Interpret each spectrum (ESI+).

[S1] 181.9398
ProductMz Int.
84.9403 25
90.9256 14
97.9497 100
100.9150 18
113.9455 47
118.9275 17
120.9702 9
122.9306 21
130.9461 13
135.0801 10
Reads as inorganic or metal-containing ion. Confidence 0.65. Eluted at 1.5 min.

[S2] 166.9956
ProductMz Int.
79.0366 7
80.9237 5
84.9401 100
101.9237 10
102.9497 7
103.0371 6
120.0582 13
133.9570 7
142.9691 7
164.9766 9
Reads as inorganic or metal-containing ion. Confidence 0.65. Eluted at 1.8 min.

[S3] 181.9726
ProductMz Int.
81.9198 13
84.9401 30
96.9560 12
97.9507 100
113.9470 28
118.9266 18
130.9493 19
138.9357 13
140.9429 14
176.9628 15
Reads as inorganic or metal-containing ion. Confidence 0.65. Eluted at 2.0 min.

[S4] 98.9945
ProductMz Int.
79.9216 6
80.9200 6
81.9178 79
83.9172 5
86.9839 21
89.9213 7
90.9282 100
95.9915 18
Reads as inorganic or metal-containing ion. Confidence 0.65. Eluted at 2.5 min.

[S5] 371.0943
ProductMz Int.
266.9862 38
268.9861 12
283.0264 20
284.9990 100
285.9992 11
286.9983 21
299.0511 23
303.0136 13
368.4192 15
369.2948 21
Unassigned. Eluted at 7.0 min.

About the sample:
Instrument: maXis
Run type: blank
Method: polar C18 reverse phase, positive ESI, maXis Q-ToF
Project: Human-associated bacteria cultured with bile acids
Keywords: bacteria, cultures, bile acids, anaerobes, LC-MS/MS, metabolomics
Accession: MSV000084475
